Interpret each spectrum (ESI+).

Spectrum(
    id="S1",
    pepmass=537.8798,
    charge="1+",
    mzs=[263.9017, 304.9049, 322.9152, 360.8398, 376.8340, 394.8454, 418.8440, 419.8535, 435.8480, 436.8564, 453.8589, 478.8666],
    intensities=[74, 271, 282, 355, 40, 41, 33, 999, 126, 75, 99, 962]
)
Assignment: Likely inorganic or metal-containing ion. Retention time: 669 s.

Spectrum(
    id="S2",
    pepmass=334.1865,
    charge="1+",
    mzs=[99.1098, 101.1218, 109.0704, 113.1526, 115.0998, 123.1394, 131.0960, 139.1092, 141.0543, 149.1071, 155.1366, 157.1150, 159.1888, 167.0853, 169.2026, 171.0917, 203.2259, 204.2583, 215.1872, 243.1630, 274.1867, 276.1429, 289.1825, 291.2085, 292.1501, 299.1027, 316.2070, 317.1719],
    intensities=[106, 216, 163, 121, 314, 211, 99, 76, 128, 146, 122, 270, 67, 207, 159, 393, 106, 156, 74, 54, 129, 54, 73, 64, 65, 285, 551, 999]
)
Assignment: By mass alone: 171.0917 C11H11N2+, 149.1071 C9H13N2+. Retention time: 672 s.

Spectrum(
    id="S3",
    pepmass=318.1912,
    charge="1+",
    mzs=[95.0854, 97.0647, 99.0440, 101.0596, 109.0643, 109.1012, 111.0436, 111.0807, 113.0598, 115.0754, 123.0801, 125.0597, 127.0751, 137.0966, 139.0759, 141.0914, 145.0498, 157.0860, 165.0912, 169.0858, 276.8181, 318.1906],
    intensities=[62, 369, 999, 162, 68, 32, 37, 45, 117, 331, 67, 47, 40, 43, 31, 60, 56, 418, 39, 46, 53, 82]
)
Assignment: Ion C15H28NO6+, likely [M+NH4]+ of C15H24O6; structure open. Retention time: 672 s.
Peak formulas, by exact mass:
- 95.0854 = C7H11+
- 97.0647 = C6H9O+
- 99.0440 = C5H7O2+
- 101.0596 = C5H9O2+
- 109.0643 = C7H9O+
- 111.0807 = C7H11O+
- 113.0598 = C6H9O2+
- 115.0754 = C6H11O2+
- 123.0801 = C8H11O+
- 125.0597 = C7H9O2+
- 137.0966 = C9H13O+
- 141.0914 = C8H13O2+
- 145.0498 = C6H9O4+
- 157.0860 = C8H13O3+
- 169.0858 = C9H13O3+
- 318.1906 = precursor
Candidates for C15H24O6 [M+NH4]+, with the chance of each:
- CC=COC1C(C2COC(C)(C)O2)OC2OC(C)(C)OC21 (0.11)
- none of these (0.89)

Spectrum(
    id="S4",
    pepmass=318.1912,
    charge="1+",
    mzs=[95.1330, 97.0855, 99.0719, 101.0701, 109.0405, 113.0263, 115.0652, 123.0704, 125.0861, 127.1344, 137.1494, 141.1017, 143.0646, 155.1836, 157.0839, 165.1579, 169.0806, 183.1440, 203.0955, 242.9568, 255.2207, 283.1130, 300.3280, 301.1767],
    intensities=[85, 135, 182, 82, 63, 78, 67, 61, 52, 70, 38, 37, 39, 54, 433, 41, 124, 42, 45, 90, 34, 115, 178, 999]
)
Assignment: The ion is C15H28NO6+. This scan alone may not settle the call. Much of the strong signal is not assigned to this ion. Retention time: 673 s.

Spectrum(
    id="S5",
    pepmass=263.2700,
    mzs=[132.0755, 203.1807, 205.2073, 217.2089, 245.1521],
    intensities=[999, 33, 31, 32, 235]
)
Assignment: Tentative composition C14H35N2O2+. This scan alone may not settle the call. Much of the strong signal is not assigned to this ion. Retention time: 675 s.

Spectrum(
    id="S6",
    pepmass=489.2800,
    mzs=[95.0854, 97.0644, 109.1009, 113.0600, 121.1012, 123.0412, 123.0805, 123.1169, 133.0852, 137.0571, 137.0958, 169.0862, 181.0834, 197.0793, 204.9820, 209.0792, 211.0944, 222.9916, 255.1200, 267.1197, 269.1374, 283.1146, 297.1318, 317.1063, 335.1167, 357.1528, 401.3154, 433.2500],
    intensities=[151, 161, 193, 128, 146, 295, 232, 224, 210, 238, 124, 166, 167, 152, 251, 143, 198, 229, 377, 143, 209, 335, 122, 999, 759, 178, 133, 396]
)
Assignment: By mass alone: 123.1169 C9H15+, 123.0805 C8H11O+, 121.1012 C9H13+, 113.0600 C6H9O2+, 109.1009 C8H13+, 95.0854 C7H11+. Retention time: 678 s.

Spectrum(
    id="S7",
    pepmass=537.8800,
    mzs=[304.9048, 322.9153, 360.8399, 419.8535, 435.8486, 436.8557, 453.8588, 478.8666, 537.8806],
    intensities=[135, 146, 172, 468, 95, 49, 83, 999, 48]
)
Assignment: Likely inorganic or metal-containing ion. Retention time: 681 s.

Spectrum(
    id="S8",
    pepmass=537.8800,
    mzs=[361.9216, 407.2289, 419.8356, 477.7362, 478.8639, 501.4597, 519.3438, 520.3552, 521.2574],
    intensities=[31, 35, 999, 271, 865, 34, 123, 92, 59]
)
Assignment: Likely inorganic or metal-containing ion. This scan alone may not settle the call. Retention time: 681 s.

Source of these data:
Source: Homo sapiens
MS platform: LTQ Velos ETD
Run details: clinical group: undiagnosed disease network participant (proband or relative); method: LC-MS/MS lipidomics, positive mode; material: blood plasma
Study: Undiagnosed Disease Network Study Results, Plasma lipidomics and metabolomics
